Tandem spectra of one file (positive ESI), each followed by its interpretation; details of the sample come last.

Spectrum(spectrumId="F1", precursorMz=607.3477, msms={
    55.055: (25, "C4H7+"),
    67.055: (73, "C5H7+"),
    69.071: (23, "C5H9+"),
    79.055: (56, "C6H7+"),
    81.034: (67, "C5H5O+"),
    81.071: (100, "C6H9+"),
    91.055: (43, "C7H7+"),
    93.070: (69, "C7H9+"),
    95.086: (26, "C7H11+"),
    105.070: (26, "C8H9+"),
    107.086: (32, "C8H11+"),
    121.101: (21, "C9H13+"),
    149.133: (27, "C11H17+"),
    607.348: (71, "C33H51O10+ (precursor)")
})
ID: Best ion formula, uncertain: C33H51O10+. CE 27.5.

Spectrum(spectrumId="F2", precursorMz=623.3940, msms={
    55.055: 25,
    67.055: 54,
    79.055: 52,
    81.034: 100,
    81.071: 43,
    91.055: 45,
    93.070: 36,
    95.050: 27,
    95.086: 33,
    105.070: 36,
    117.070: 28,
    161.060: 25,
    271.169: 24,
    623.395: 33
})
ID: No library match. No confident formula. Small ions: 117.070 C9H9+, 105.070 C8H9+, 95.086 C7H11+, 93.070 C7H9+, 91.055 C7H7+. CE 27.5.

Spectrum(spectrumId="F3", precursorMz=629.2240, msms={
    425.163: 17,
    439.137: (22, "C22H21N3O7+•"),
    441.193: (35, "C26H25N4O3+ (loss of C7H8O6)"),
    453.154: (24, "C25H25O8+ (loss of C8H8N4O)"),
    467.172: (26, "C27H23N4O4+ (loss of C6H10O5)"),
    468.179: 20,
    469.188: (11, "C27H25N4O4+ (loss of C6H8O5)"),
    481.146: 10,
    496.171: (14, "C25H26N3O8+ (loss of C8H7NO)"),
    541.209: (51, "C30H29N4O6+ (loss of C3H4O3)"),
    569.203: (100, "C31H29N4O7+ (loss of C2H4O2)"),
    597.198: (25, "C32H29N4O8+ (loss of CH4O)"),
    601.231: (12, "C32H33N4O8+ (loss of CO)"),
    629.223: (61, "C33H33N4O9+ (precursor)")
})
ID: Best ion formula, uncertain: C33H33N4O9+. CE 27.5.

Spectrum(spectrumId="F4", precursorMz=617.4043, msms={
    55.055: (36, "C4H7+"),
    67.055: (40, "C5H7+"),
    69.071: (28, "C5H9+"),
    79.055: (24, "C6H7+"),
    81.034: (33, "C5H5O+"),
    81.071: (40, "C6H9+"),
    83.086: (25, "C6H11+"),
    93.070: (29, "C7H9+"),
    95.050: (70, "C6H7O+"),
    107.086: (23, "C8H11+"),
    125.096: (30, "C8H13O+"),
    223.133: (29, "C13H19O3+"),
    293.212: (100, "C18H29O3+"),
    617.399: (35, "C36H57O8+ (precursor)")
})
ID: Best ion formula, uncertain: C36H57O8+. CE 27.5.

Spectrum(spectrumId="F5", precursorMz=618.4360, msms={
    57.071: (15, "C4H9+"),
    67.055: (21, "C5H7+"),
    79.055: (15, "C6H7+"),
    81.034: (17, "C5H5O+"),
    81.071: (20, "C6H9+"),
    85.102: (31, "C6H13+"),
    91.055: (19, "C7H7+"),
    93.071: (24, "C7H9+"),
    95.086: (16, "C7H11+"),
    105.070: (15, "C8H9+"),
    113.096: (43, "C7H13O+"),
    165.128: (43, "C11H17O+"),
    277.216: (47, "C18H29O2+"),
    295.226: (100, "C18H31O3+")
})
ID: Best ion formula, uncertain: C36H60NO7+. CE 27.5.

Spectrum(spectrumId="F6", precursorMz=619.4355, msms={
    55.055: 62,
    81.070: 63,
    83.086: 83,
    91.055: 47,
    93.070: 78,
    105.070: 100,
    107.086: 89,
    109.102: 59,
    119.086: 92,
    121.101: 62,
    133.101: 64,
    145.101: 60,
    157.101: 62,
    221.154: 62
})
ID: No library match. Candidate ion formulas, none certain: C40H59O5+ 0.58. If right, neutral C40H58O5, [M+H]+. If C40H59O5+: fragment formulas: 221.154 C14H21O2+, 157.101 C12H13+, 145.101 C11H13+, 133.101 C10H13+, 121.101 C9H13+, 119.086 C9H11+, 109.102 C8H13+, 107.086 C8H11+, 105.070 C8H9+, 93.070 C7H9+, 91.055 C7H7+, 83.086 C6H11+, 81.070 C6H9+, 55.055 C4H7+. CE 27.5.

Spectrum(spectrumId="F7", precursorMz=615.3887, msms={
    55.055: (28, "C4H7+"),
    67.055: (20, "C5H7+"),
    79.055: (40, "C6H7+"),
    81.070: (32, "C6H9+"),
    91.055: (19, "C7H7+"),
    93.070: (29, "C7H9+"),
    95.050: (38, "C6H7O+"),
    105.070: (17, "C8H9+"),
    107.050: (100, "C7H7O+"),
    119.086: (21, "C9H11+"),
    133.101: (19, "C10H13+"),
    149.096: (58, "C10H13O+"),
    291.196: (17, "C18H27O3+"),
    293.211: (60, "C18H29O3+")
})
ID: Best ion formula, uncertain: C36H55O8+. CE 27.5.

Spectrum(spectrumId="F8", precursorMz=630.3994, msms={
    55.055: (37, "C4H7+"),
    67.055: (18, "C5H7+"),
    79.055: (46, "C6H7+"),
    81.071: (63, "C6H9+"),
    91.055: (24, "C7H7+"),
    93.070: (24, "C7H9+"),
    95.050: (23, "C6H7O+"),
    105.070: (15, "C8H9+"),
    107.050: (100, "C7H7O+"),
    119.086: (16, "C9H11+"),
    149.096: (31, "C10H13O+"),
    273.184: (25, "C18H25O2+"),
    291.195: (84, "C18H27O3+"),
    327.157: 19
})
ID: Best ion formula, uncertain: C36H56NO8+. CE 27.5.

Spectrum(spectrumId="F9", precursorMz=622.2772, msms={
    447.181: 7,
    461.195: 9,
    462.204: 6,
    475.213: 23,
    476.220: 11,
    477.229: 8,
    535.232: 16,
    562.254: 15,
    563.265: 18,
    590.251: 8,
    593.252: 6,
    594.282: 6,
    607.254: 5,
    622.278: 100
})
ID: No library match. No confident formula. Neutral losses: CO to 594.282, CH4O to 590.251, C6H10O4 to 476.220. CE 27.5.

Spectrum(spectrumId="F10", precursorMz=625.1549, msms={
    89.039: (10, "C7H5+"),
    117.034: (26, "C8H5O+"),
    145.028: (58, "C9H5O2+"),
    149.060: (7, "C9H9O2+"),
    153.018: (7, "C7H5O4+"),
    177.055: (100, "C10H9O3+"),
    287.055: (97, "C15H11O6+")
})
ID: [M+H]+ of C31H28O14; a weak lead is COc1cc(C=CC(=O)OCC2OC(Oc3cc(O)c4c(=O)cc(-c5ccc(O)c(O)c5)oc4c3)C(O)C(O)C2O)ccc1O or something close to it. Likely class: Flavonoids. CE 27.5.
Structure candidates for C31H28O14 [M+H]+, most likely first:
  10% COc1cc(C=CC(=O)OCC2OC(Oc3cc(O)c4c(=O)cc(-c5ccc(O)c(O)c5)oc4c3)C(O)C(O)C2O)ccc1O
  90% none of these

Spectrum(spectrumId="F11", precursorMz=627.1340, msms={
    89.039: (6, "C7H5+"),
    117.034: (8, "C8H5O+"),
    135.044: (19, "C8H7O2+"),
    145.029: (13, "C9H5O2+"),
    163.039: (100, "C9H7O3+"),
    303.050: (44, "C15H11O7+"),
    325.092: (4, "C15H17O8+")
})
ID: [M+H]+ of C30H26O15; a weak lead is O=C(C=Cc1ccc(O)c(O)c1)OCC1OC(Oc2ccc(-c3oc4cc(O)cc(O)c4c(=O)c3O)cc2O)C(O)C(O)C1O or something close to it. Likely class: Flavonoids. CE 27.5.

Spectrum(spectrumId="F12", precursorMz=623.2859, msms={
    79.055: (3, "C6H7+"),
    91.055: (2, "C7H7+"),
    119.086: (5, "C9H11+"),
    405.208: 2,
    419.223: 2,
    431.184: (2, "C25H25N3O4+•"),
    433.204: (3, "C30H27NO2+•"),
    445.203: 3,
    458.211: (3, "C32H28NO2+ (loss of C4H11N3O4)"),
    518.234: (3, "C34H32NO4+ (loss of C2H7N3O2)"),
    533.257: (3, "C35H35NO4+•"),
    563.266: (3, "C34H35N4O4+ (loss of C2H4O2)"),
    605.275: (7, "C36H37N4O5+ (loss of H2O)"),
    623.286: (100, "C36H39N4O6+ (precursor)")
})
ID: Best ion formula, uncertain: C36H39N4O6+. The call may need more than this one scan. CE 27.5.

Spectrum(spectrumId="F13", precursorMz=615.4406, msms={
    67.055: (61, "C5H7+"),
    79.055: (58, "C6H7+"),
    81.070: (53, "C6H9+"),
    93.070: (85, "C7H9+"),
    95.086: (55, "C7H11+"),
    105.070: (74, "C8H9+"),
    107.086: (63, "C8H11+"),
    109.102: (45, "C8H13+"),
    119.086: (81, "C9H11+"),
    133.101: (60, "C10H13+"),
    145.101: (62, "C11H13+"),
    175.147: 40,
    221.153: 100,
    615.445: (88, "C41H59O4+ (precursor)")
})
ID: Best ion formula, uncertain: C41H59O4+. CE 27.5.

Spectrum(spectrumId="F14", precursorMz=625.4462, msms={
    67.055: (82, "C5H7+"),
    69.071: (100, "C5H9+"),
    79.055: (78, "C6H7+"),
    81.071: (84, "C6H9+"),
    91.055: (85, "C7H7+"),
    93.070: (79, "C7H9+"),
    95.086: (68, "C7H11+"),
    97.065: (64, "C6H9O+"),
    105.070: (97, "C8H9+"),
    119.086: (61, "C9H11+"),
    131.086: (59, "C10H11+"),
    145.101: (56, "C11H13+"),
    607.437: (62, "C39H59O5+ (loss of H2O)"),
    625.447: (92, "C39H61O6+ (precursor)")
})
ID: Best ion formula, uncertain: C39H61O6+. CE 27.5.

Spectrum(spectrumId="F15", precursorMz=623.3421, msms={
    55.055: (38, "C4H7+"),
    67.055: (77, "C5H7+"),
    69.071: (37, "C5H9+"),
    79.055: (60, "C6H7+"),
    81.034: (100, "C5H5O+"),
    81.071: (84, "C6H9+"),
    83.050: (35, "C5H7O+"),
    91.055: (69, "C7H7+"),
    93.070: (64, "C7H9+"),
    105.070: (48, "C8H9+"),
    119.086: (45, "C9H11+"),
    193.122: (40, "C12H17O2+"),
    211.131: 36,
    623.340: (63, "C33H51O11+ (precursor)")
})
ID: Best ion formula, uncertain: C33H51O11+. CE 27.5.

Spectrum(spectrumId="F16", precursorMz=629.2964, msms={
    150.091: (86, "C9H12NO+"),
    251.118: (34, "C16H15N2O+"),
    265.134: (40, "C17H17N2O+"),
    309.123: (78, "C18H17N2O3+"),
    311.139: (42, "C18H19N2O3+"),
    327.134: (77, "C18H19N2O4+"),
    337.118: (27, "C19H17N2O4+"),
    339.134: (28, "C19H19N2O4+"),
    369.144: (71, "C20H21N2O5+"),
    371.160: (55, "C20H23N2O5+"),
    432.191: (40, "C25H26N3O4+ (loss of C10H15NO3)"),
    460.187: (100, "C26H26N3O5+ (loss of C9H15NO2)"),
    476.218: (43, "C27H30N3O5+ (loss of C8H11NO2)"),
    492.213: (57, "C27H30N3O6+ (loss of C8H11NO)")
})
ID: [M+H]+ of C35H40N4O7; best candidate, uncertain: C=CC1=C(C)C(CC2=NC(=C3c4[nH]c(Cc5[nH]c(C=O)c(C)c5CC)c(C)c4C(=O)C3C(=O)OC)C(CCC(=O)O)C2C)NC1=O. Likely class: Tetrapyrroles and derivatives. CE 27.5.
Structure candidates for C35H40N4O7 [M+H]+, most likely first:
  59% C=CC1=C(C)C(CC2=NC(=C3c4[nH]c(Cc5[nH]c(C=O)c(C)c5CC)c(C)c4C(=O)C3C(=O)OC)C(CCC(=O)O)C2C)NC1=O
  41% none of these

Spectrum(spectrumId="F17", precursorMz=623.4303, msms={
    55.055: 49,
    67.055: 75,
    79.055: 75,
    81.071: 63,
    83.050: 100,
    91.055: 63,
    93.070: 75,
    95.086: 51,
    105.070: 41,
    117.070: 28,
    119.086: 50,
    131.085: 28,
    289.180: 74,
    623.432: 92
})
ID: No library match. No confident formula. Small ions: 131.085 C10H11+, 119.086 C9H11+, 117.070 C9H9+, 105.070 C8H9+, 95.086 C7H11+, 93.070 C7H9+, 91.055 C7H7+. CE 27.5.

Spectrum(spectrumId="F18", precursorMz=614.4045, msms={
    55.055: (32, "C4H7+"),
    67.055: (18, "C5H7+"),
    79.055: (28, "C6H7+"),
    81.071: (22, "C6H9+"),
    91.055: (18, "C7H7+"),
    93.070: (24, "C7H9+"),
    95.050: (24, "C6H7O+"),
    105.070: (21, "C8H9+"),
    107.049: (100, "C7H7O+"),
    119.086: (21, "C9H11+"),
    133.102: (19, "C10H13+"),
    149.096: (32, "C10H13O+"),
    275.201: (74, "C18H27O2+"),
    293.211: (26, "C18H29O3+")
})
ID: Best ion formula, uncertain: C36H56NO7+. CE 27.5.

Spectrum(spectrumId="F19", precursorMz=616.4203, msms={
    55.055: (42, "C4H7+"),
    79.055: (31, "C6H7+"),
    85.102: (31, "C6H13+"),
    91.055: (40, "C7H7+"),
    93.070: (55, "C7H9+"),
    95.050: (38, "C6H7O+"),
    105.070: (32, "C8H9+"),
    107.050: (80, "C7H7O+"),
    113.096: (36, "C7H13O+"),
    149.096: (44, "C10H13O+"),
    165.127: (37, "C11H17O+"),
    275.200: (77, "C18H27O2+"),
    277.215: 51,
    295.226: (100, "C18H31O3+")
})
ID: Best ion formula, uncertain: C36H58NO7+. CE 27.5.

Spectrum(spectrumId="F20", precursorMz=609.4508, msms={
    67.055: (75, "C5H7+"),
    69.071: (33, "C5H9+"),
    79.055: (100, "C6H7+"),
    81.070: (64, "C6H9+"),
    91.055: (67, "C7H7+"),
    93.070: (79, "C7H9+"),
    95.086: (43, "C7H11+"),
    105.070: (67, "C8H9+"),
    107.086: (41, "C8H11+"),
    117.070: (30, "C9H9+"),
    119.085: (42, "C9H11+"),
    133.101: (35, "C10H13+"),
    275.201: (75, "C18H27O2+"),
    609.448: (49, "C39H61O5+ (precursor)")
})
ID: Best ion formula, uncertain: C39H61O5+. CE 27.5.

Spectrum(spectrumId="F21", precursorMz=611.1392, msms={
    89.039: 4,
    117.034: (8, "C8H5O+"),
    135.044: (17, "C8H7O2+"),
    145.028: (12, "C9H5O2+"),
    153.018: (6, "C7H5O4+"),
    163.039: (100, "C9H7O3+"),
    287.055: (70, "C15H11O6+"),
    325.092: 4
})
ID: [M+H]+ of C30H26O14; a weak lead is 6''-O-Caffeoylastragalin, O=C(C=Cc1ccc(O)c(O)c1)OCC1OC(Oc2c(-c3ccc(O)cc3)oc3cc(O)cc(O)c3c2=O)C(O)C(O)C1O or something close to it. CE 27.5.
Structure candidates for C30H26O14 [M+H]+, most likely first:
  34% 6''-O-Caffeoylastragalin, O=C(C=Cc1ccc(O)c(O)c1)OCC1OC(Oc2c(-c3ccc(O)cc3)oc3cc(O)cc(O)c3c2=O)C(O)C(O)C1O
  5% O=C(C=Cc1ccc(O)c(O)c1)OCC1OC(Oc2cc3c(O)cc(=O)cc-3oc2-c2ccc(O)c(O)c2)C(O)C(O)C1O
  61% none of these

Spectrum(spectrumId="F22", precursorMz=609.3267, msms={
    55.055: (32, "C4H7+"),
    67.055: (75, "C5H7+"),
    79.055: (60, "C6H7+"),
    81.034: (100, "C5H5O+"),
    81.071: (53, "C6H9+"),
    91.055: (44, "C7H7+"),
    93.070: (59, "C7H9+"),
    95.050: (31, "C6H7O+"),
    105.070: (28, "C8H9+"),
    107.086: (34, "C8H11+"),
    135.117: (38, "C10H15+"),
    193.123: (29, "C12H17O2+"),
    211.133: (50, "C12H19O3+"),
    609.327: (64, "C32H49O11+ (precursor)")
})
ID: Best ion formula, uncertain: C32H49O11+. CE 27.5.

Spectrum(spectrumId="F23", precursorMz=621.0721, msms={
    69.034: (100, "C4H5O+"),
    81.034: (8, "C5H5O+"),
    109.029: (5, "C6H5O2+"),
    121.029: (4, "C7H5O2+"),
    127.039: (30, "C6H7O3+"),
    165.018: (8, "C8H5O4+"),
    193.013: (46, "C9H5O5+"),
    221.008: 30,
    239.018: 3,
    267.014: 4,
    449.035: 3,
    477.031: (9, "C20H13O14+ (loss of C6H8O4)"),
    621.072: (35, "C26H21O18+ (precursor)")
})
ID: Best ion formula, uncertain: C26H21O18+. CE 27.5.
Structure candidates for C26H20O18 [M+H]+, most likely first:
  10% O=C(OC1OC2OC(=O)c3cc(O)c(O)c(O)c3-c3c(cc(O)c(O)c3O)C(=O)OC(C1O)C2O)c1cc(O)c(O)c(O)c1
  7% O=C(OC1OC2OC(=O)c3cc(O)c(O)c(O)c3-c3c(cc(O)c(O)c3O)C(=O)OC2C(O)C1O)c1cc(O)c(O)c(O)c1
  83% none of these

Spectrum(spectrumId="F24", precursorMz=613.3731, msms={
    55.055: (28, "C4H7+"),
    67.055: (11, "C5H7+"),
    79.055: (42, "C6H7+"),
    81.071: (25, "C6H9+"),
    91.055: (14, "C7H7+"),
    93.071: (16, "C7H9+"),
    95.050: (14, "C6H7O+"),
    107.050: (100, "C7H7O+"),
    111.045: (9, "C6H7O2+"),
    117.070: (8, "C9H9+"),
    119.086: (9, "C9H11+"),
    149.096: (44, "C10H13O+"),
    273.184: (11, "C18H25O2+"),
    291.195: (31, "C18H27O3+")
})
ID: Best ion formula, uncertain: C36H53O8+. Likely class: Macrolides and analogues. CE 27.5.
Structure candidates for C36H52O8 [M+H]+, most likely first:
  47% Nemadectin, CC1=CCC2CC(CC3(CC(O)C(C)C(C(C)=CC(C)C)O3)O2)OC(=O)C2C=C(C)C(O)C3OCC(=CC=CC(C)C1)C23O
  4% CCC(Oc1ccccc1)C(C)C1OC1CC(C)C=CC=C(C)C1OC(=O)CC(O)CCC(C)(O)C(OC(C)=O)C=CC1C
  49% none of these

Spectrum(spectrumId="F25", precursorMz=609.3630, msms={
    55.055: (33, "C4H7+"),
    67.055: (100, "C5H7+"),
    79.055: (42, "C6H7+"),
    81.034: (66, "C5H5O+"),
    81.071: (60, "C6H9+"),
    85.029: (32, "C4H5O2+"),
    91.055: (47, "C7H7+"),
    93.070: (34, "C7H9+"),
    105.070: (32, "C8H9+"),
    109.101: (55, "C8H13+"),
    193.122: (43, "C12H17O2+"),
    211.133: (44, "C12H19O3+"),
    439.269: (84, "C24H39O7+ (loss of C9H14O3)"),
    609.366: (29, "C33H53O10+ (precursor)")
})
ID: Best ion formula, uncertain: C33H53O10+. CE 27.5.

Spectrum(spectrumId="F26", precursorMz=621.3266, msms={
    55.055: (22, "C4H7+"),
    67.055: (42, "C5H7+"),
    79.055: (39, "C6H7+"),
    81.034: (100, "C5H5O+"),
    81.071: (38, "C6H9+"),
    85.029: (25, "C4H5O2+"),
    91.055: (39, "C7H7+"),
    93.070: (28, "C7H9+"),
    95.050: (40, "C6H7O+"),
    105.070: (22, "C8H9+"),
    119.086: (19, "C9H11+"),
    193.122: (34, "C12H17O2+"),
    211.133: (32, "C12H19O3+"),
    621.327: (47, "C33H49O11+ (precursor)")
})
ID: Best ion formula, uncertain: C33H49O11+. CE 27.5.

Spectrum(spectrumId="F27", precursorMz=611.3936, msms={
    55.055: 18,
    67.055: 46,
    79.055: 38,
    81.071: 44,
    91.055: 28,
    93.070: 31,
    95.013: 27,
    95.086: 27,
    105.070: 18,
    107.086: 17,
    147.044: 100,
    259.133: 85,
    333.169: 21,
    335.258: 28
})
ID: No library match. No confident formula. Small ions: 107.086 C8H11+, 105.070 C8H9+, 95.086 C7H11+, 95.013 C5H3O2+, 93.070 C7H9+, 91.055 C7H7+. CE 27.5.

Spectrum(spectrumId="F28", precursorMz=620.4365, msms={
    67.055: (11, "C5H7+"),
    81.071: (13, "C6H9+"),
    93.070: (15, "C7H9+"),
    94.066: (20, "C6H8N+"),
    95.086: (16, "C7H11+"),
    111.081: (13, "C7H11O+"),
    122.097: (31, "C8H12N+"),
    123.081: (26, "C8H11O+"),
    128.107: (30, "C7H14NO+"),
    140.107: (100, "C8H14NO+"),
    141.091: (12, "C8H13O2+"),
    422.363: (20, "C26H48NO3+ (loss of C6H14O7)"),
    440.374: (37, "C26H50NO4+ (loss of C6H12O6)"),
    561.249: 17
})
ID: Probably HexCer 26:1;O4, C32H61NO10, as [M+H]+. CE 27.5.

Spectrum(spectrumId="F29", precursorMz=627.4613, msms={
    55.055: (32, "C4H7+"),
    67.055: (79, "C5H7+"),
    69.071: (29, "C5H9+"),
    79.055: (72, "C6H7+"),
    81.071: (100, "C6H9+"),
    91.055: (60, "C7H7+"),
    93.070: (69, "C7H9+"),
    95.086: (56, "C7H11+"),
    105.070: (48, "C8H9+"),
    107.086: (44, "C8H11+"),
    119.086: (38, "C9H11+"),
    275.200: (40, "C18H27O2+"),
    609.450: (29, "C39H61O5+ (loss of H2O)"),
    627.465: (36, "C39H63O6+ (precursor)")
})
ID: Best ion formula, uncertain: C39H63O6+. CE 27.5.

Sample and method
Study organism: Triadica sebifera
MS platform: Q Exactive
Dataset: Reference metabolome of Triadica sebifera, several tissues, redundant spectra removed
